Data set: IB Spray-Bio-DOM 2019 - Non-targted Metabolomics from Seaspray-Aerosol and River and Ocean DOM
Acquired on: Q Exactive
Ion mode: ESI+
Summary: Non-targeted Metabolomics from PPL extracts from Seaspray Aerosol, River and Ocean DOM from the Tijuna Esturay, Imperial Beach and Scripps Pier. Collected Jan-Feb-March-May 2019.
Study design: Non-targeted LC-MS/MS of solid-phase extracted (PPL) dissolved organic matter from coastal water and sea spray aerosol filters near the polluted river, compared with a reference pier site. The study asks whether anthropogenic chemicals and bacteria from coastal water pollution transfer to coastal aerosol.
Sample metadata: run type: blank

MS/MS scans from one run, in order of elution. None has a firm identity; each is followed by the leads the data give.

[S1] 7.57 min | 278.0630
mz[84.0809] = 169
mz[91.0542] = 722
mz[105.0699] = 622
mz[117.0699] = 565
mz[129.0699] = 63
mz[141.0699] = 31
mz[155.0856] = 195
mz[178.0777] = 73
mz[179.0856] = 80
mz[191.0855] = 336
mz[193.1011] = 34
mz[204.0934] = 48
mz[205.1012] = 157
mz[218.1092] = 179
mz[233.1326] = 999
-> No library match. Formula: undetermined. Small ions: 91.0542 C7H7+, 84.0809 C5H10N+.

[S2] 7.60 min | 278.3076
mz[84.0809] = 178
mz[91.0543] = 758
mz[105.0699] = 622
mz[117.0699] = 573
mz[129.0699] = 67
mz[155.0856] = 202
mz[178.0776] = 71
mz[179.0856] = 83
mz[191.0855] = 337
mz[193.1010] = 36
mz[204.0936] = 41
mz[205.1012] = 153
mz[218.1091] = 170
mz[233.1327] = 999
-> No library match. Formula: undetermined.

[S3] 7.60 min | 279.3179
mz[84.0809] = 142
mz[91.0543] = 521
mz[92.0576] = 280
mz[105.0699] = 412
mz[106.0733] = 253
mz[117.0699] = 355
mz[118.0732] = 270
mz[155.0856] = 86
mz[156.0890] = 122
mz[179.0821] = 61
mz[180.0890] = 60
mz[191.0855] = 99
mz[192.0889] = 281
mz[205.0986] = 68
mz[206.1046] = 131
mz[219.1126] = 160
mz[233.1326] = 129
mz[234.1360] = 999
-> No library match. Formula: undetermined.

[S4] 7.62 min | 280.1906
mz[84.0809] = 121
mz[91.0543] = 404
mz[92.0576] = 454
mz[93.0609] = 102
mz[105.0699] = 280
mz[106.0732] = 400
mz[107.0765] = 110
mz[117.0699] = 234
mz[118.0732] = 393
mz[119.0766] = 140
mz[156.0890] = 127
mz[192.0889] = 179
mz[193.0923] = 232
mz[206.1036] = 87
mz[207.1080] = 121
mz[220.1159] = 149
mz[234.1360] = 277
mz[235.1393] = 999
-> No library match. Formula: undetermined. Small ions: 117.0699 C9H9+, 105.0699 C8H9+, 91.0543 C7H7+, 84.0809 C5H10N+.

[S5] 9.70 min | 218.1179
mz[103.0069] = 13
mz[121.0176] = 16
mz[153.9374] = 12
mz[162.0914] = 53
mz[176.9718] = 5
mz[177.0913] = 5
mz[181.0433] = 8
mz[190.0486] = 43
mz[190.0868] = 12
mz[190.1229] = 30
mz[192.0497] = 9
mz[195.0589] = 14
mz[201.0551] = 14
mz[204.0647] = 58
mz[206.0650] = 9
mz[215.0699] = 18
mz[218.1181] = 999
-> Ion formula probably C13H16NO2+.

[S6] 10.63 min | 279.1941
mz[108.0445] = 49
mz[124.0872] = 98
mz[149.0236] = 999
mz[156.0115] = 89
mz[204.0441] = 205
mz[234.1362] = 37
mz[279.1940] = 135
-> The ion is C20H24N+. The selected precursor is its M+1 isotope peak.

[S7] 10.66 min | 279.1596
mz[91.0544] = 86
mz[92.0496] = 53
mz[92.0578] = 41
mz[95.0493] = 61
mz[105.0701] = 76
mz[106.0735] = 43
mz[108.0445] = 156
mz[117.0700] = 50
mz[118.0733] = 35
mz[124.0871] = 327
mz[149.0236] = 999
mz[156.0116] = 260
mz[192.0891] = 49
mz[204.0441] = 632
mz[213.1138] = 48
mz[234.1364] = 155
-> Likely Dibutyl phthalate, CCCCOC(=O)c1ccccc1C(=O)OCCCC or a close isomer (C16H22O4, [M+H]+).

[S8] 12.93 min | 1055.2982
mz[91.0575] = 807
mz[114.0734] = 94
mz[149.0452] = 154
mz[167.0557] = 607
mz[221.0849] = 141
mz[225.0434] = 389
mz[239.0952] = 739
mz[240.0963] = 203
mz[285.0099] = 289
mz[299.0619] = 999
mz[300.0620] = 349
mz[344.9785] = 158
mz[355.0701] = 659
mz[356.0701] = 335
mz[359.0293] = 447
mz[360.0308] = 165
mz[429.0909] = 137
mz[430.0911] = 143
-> Reads as siloxane background ion.

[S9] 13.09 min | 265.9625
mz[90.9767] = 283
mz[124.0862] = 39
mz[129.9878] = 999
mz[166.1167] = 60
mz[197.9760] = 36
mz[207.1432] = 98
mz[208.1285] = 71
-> Reads as inorganic or metal-containing ion.

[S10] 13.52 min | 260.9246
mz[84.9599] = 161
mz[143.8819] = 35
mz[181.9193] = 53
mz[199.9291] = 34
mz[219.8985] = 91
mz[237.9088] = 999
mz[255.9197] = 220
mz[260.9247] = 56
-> Reads as inorganic or metal-containing ion.

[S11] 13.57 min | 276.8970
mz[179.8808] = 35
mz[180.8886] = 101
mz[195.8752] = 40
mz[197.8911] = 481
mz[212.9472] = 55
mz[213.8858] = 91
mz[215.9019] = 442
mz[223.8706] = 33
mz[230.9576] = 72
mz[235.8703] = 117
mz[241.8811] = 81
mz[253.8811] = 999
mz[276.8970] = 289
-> Reads as inorganic or metal-containing ion.
